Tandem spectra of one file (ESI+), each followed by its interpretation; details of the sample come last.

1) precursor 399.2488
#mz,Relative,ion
339.224,84,
299.168,104,
247.930,79,
200.078,106,
199.072,1000,C6H16O5P+
167.028,76,
143.007,160,
133.972,76,
124.999,240,C2H6O4P+
98.982,492,
Interpretation: Likely Tri(butoxyethyl)phosphate, CCCCOCCOP(=O)(OCCOCCCC)OCCOCCCC (C18H39O7P, [M+H]+). Likely class: Organic phosphoric acids and derivatives. A better scan would help confirm this. RT = 2 s.
Candidates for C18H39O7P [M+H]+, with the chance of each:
- Tri(butoxyethyl)phosphate, CCCCOCCOP(=O)(OCCOCCCC)OCCOCCCC 0.85
- none of these 0.15

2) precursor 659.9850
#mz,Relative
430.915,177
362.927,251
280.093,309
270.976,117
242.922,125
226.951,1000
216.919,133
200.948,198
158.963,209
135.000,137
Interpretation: Reads as inorganic or metal-containing ion. A better scan would help confirm this. RT = 14 s

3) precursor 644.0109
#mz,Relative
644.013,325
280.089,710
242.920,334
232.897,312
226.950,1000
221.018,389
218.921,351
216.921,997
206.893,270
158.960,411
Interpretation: Reads as inorganic or metal-containing ion. A better scan would help confirm this. RT = 14 s

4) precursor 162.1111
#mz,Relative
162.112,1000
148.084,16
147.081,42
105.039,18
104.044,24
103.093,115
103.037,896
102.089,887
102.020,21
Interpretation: Ion formula C7H16NO3+; adduct and structure open. A better scan would help confirm this. RT = 15 s

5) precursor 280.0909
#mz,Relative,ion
280.088,46,C8H20NNaO6P+ precursor
222.020,105,
221.019,1000,C5H11NaO6P+
220.957,34,
166.079,126,
163.057,33,
162.114,85,
162.049,109,
104.106,237,C5H14NO+
104.081,43,
Interpretation: Tentatively Glycero-3-phosphocholine, C[N+](C)(C)CCOP(=O)([O-])OCC(O)CO (C8H20NO6P, [M+Na]+). Likely class: Glycerophospholipids. A better scan would help confirm this. RT = 16 s.
Candidates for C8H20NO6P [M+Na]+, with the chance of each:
- Glycero-3-phosphocholine, C[N+](C)(C)CCOP(=O)([O-])OCC(O)CO 0.54
- beta-glycerylphosphocholine, C[N+](C)(C)CCOP(=O)([O-])OC(CO)CO 0.12
- none of these 0.34

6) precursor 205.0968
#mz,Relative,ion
188.069,275,C11H10NO2+
170.056,359,
159.089,239,
146.058,1000,C9H8NO+
144.081,297,
143.072,417,
132.080,252,C9H10N+
130.061,162,
118.064,943,C8H8N+
115.052,158,
Interpretation: Tentative composition C11H13N2O2+. A better scan would help confirm this. RT = 54 s.
Candidates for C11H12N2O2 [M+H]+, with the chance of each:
- Tryptophan, NC(Cc1c[nH]c2ccccc12)C(=O)O 0.19
- none of these 0.81

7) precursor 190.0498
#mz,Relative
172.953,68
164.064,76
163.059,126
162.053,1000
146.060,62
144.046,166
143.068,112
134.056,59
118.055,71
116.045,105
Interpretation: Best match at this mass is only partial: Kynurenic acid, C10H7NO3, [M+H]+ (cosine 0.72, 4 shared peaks). Candidate ion formulas, none certain: C10H8NO3+ 0.87. Top candidate: [M+H]+ of C10H7NO3. Under C10H8NO3+: peaks explained: 162.053 C9H8NO2+, 146.060 C9H8NO+. Precursor loses CO to 162.053. RT = 64 s

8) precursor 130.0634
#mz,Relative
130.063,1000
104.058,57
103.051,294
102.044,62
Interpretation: Tentative composition C9H8N+. A better scan would help confirm this. RT = 72 s

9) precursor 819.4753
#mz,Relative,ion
425.105,48,
422.235,199,
421.233,1000,
421.152,110,
421.085,45,
321.141,140,
320.971,41,
201.067,45,
199.095,53,C10H15O4+
199.058,56,C9H11O5+
Interpretation: Tentative composition C36H78NaO14P2+. A better scan would help confirm this. RT = 78 s

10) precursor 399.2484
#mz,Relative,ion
299.162,167,C12H28O6P+
199.072,1000,C6H16O5P+
193.070,73,
164.056,158,
143.010,201,C2H8O5P+
136.059,644,
124.997,99,
101.090,69,
98.982,756,H4O4P+
97.025,168,
Interpretation: [M+H]+ of C18H39O7P; probably Tri(butoxyethyl)phosphate, CCCCOCCOP(=O)(OCCOCCCC)OCCOCCCC or a near isomer. Likely class: Organic phosphoric acids and derivatives. RT = 81 s.
Candidates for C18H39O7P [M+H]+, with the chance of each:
- Tri(butoxyethyl)phosphate, CCCCOCCOP(=O)(OCCOCCCC)OCCOCCCC 0.40
- none of these 0.60

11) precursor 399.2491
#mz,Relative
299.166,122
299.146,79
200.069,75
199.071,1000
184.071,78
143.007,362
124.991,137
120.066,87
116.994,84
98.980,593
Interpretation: Tentatively Tri(butoxyethyl)phosphate, CCCCOCCOP(=O)(OCCOCCCC)OCCOCCCC (C18H39O7P, [M+H]+). Much of the strong signal is not assigned to this ion. RT = 145 s

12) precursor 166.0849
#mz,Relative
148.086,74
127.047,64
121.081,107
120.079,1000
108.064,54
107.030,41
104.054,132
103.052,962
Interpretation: Ion formula C9H12NO2+; adduct and structure open. A better scan would help confirm this. Much of the strong signal is not assigned to this ion. RT = 153 s

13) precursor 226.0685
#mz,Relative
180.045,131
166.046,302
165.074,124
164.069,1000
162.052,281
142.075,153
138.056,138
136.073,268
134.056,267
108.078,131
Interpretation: Tentative composition C10H12NO5+. A better scan would help confirm this. RT = 158 s

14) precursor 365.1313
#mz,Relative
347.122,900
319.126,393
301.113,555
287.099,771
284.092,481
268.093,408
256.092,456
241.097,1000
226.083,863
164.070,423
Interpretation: Reads as calcium adduct ion (CaC17H27NO3S+). RT = 167 s

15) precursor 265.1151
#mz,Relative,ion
247.106,120,C13H15N2O3+
222.127,26,
207.085,70,
206.090,165,
205.096,1000,C11H13N2O2+
178.087,84,
177.100,281,C10H13N2O+
163.081,120,
149.043,24,
133.084,29,
Interpretation: Tentative composition C13H17N2O4+. A better scan would help confirm this. RT = 170 s

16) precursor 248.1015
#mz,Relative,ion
188.069,534,C11H10NO2+
185.068,332,C11H9N2O+
170.061,243,
159.091,696,C10H11N2+
146.057,1000,
144.077,378,
142.065,180,C10H8N+
132.079,515,C9H10N+
130.065,265,C9H8N+
118.063,461,
Interpretation: Ion formula C12H14N3O3+; adduct and structure open. Likely class: Carboxylic acids and derivatives. RT = 174 s

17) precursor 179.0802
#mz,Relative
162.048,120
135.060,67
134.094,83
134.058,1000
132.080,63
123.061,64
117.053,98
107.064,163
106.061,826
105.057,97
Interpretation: Ion formula C9H11N2O2+; adduct and structure open. A better scan would help confirm this. Much of the strong signal is not assigned to this ion. RT = 177 s

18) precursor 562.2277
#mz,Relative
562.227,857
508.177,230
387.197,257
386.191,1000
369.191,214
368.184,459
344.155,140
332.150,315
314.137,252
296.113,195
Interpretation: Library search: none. Candidate ion formulas, none certain: C28H36NO11+ 0.29. RT = 178 s

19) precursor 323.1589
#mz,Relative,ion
192.103,16,
182.079,103,C9H12NO3+
166.075,12,
165.072,84,
164.069,1000,C9H10NO2+
137.077,25,
136.074,426,C8H10NO+
125.076,12,
124.073,194,C7H10NO+
96.079,18,
Interpretation: Tentative composition C16H23N2O5+. RT = 184 s

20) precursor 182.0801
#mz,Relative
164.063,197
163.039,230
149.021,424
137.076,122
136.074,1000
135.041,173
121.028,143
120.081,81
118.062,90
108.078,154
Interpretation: Likely formula C9H11NO3 ([M+H]+, ion C9H12NO3+). RT = 184 s

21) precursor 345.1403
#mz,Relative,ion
345.139,1000,C16H22N2NaO5+ precursor
327.080,358,
327.048,155,
207.050,96,
206.044,126,C10H8NO4+
205.065,102,
204.063,891,
153.074,85,C5H13O5+
148.039,74,C8H6NO2+
137.092,91,
Interpretation: Tentative composition C16H22N2NaO5+. Another ion of the same compound would help confirm this. RT = 185 s

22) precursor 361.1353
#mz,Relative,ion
301.112,277,
283.105,548,C16H15N2O3+
273.123,1000,C15H17N2O3+
256.117,181,C12H18NO5+
255.112,341,C15H15N2O2+
227.115,399,C14H15N2O+
200.097,191,
199.123,296,
194.080,269,C10H12NO3+
152.070,286,C8H10NO2+
Interpretation: Likely formula C18H20N2O6 ([M+H]+, ion C18H21N2O6+). A better scan would help confirm this. RT = 186 s

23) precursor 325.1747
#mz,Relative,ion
233.035,203,
182.080,360,C9H12NO3+
165.062,146,
164.070,1000,C9H10NO2+
153.068,127,C12H9+
152.062,151,
137.073,122,
136.074,737,C8H10NO+
126.091,241,C7H12NO+
124.072,127,
Interpretation: Tentative composition C16H25N2O5+. The call may need more than this one scan. RT = 188 s

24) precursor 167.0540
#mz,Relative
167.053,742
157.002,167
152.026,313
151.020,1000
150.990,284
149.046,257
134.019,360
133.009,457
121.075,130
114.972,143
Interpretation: Tentative composition C5H11O6+. A better scan would help confirm this. Much of the strong signal is not assigned to this ion. RT = 189 s

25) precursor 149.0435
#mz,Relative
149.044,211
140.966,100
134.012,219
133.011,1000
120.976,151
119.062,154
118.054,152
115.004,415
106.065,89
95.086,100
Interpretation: Tentative composition C5H9O5+. Another ion of the same compound would help confirm this. RT = 189 s

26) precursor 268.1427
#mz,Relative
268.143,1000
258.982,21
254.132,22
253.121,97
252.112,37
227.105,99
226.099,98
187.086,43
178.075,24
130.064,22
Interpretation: Tentative composition C16H18N3O+. RT = 190 s

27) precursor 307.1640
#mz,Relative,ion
182.079,45,C9H12NO3+
165.072,66,
164.069,1000,C9H10NO2+
152.068,147,
140.072,45,
139.094,55,
138.089,520,
136.074,790,C8H10NO+
126.087,64,
124.074,44,C7H10NO+
Interpretation: Tentative composition C16H23N2O4+. Another ion of the same compound would help confirm this. RT = 194 s

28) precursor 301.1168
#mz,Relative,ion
256.095,507,C15H14NO3+
255.112,289,C15H15N2O2+
241.095,1000,C14H13N2O2+
240.088,297,
227.119,337,
226.073,616,
213.100,333,C13H13N2O+
212.090,173,C10H14NO4+
198.077,225,
162.054,167,C9H8NO2+
Interpretation: Likely formula C16H16N2O4 ([M+H]+, ion C16H17N2O4+). RT = 199 s

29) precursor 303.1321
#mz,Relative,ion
285.123,483,C16H17N2O3+
258.115,1000,
257.127,613,C15H17N2O2+
256.099,233,
255.114,254,
243.113,620,C14H15N2O2+
229.131,363,C14H17N2O+
228.089,311,
215.081,244,C12H11N2O2+
212.087,226,
Interpretation: Tentative composition C16H19N2O4+. RT = 204 s

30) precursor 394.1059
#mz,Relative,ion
350.086,181,
349.083,1000,C16H17N2O5S+
304.084,125,
303.078,385,C15H15N2O3S+
290.069,146,C11H16NO6S+
289.066,167,
261.065,90,
259.051,88,C13H11N2O2S+
213.030,79,
167.025,160,C7H7N2OS+
Interpretation: Tentative composition C17H20N3O6S+. RT = 205 s

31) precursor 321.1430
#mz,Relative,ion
304.116,215,C16H18NO5+
259.115,126,
258.111,878,C15H16NO3+
257.126,1000,C15H17N2O2+
256.097,141,C15H14NO3+
255.110,162,C15H15N2O2+
230.116,169,C14H16NO2+
229.133,253,C14H17N2O+
216.098,101,
164.070,200,C9H10NO2+
Interpretation: Likely formula C16H20N2O5 ([M+H]+, ion C16H21N2O5+). RT = 211 s

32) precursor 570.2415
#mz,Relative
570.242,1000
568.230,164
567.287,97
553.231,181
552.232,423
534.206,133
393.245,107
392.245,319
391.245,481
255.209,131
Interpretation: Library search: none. No formula scored well. Precursor loses H2O to 552.232. RT = 217 s

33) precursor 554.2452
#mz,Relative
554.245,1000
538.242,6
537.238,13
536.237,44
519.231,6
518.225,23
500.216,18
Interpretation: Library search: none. Candidate ion formulas, none certain: C29H36N3O8+ 0.09. Precursor loses 2 H2O to 518.225. RT = 222 s

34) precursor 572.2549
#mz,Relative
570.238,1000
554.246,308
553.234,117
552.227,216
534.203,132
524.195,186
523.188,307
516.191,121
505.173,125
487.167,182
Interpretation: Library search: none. No formula scored well. Precursor loses C4H8 to 516.191. RT = 227 s

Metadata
Source given for the study: animalia
Instrument: maXis
Preparation in this study: Bile extracts, positive mode LC-MS/MS on a Bruker maXis instrument.
Material: bile
Method: positive mode LC-MS/MS, maXis
Project: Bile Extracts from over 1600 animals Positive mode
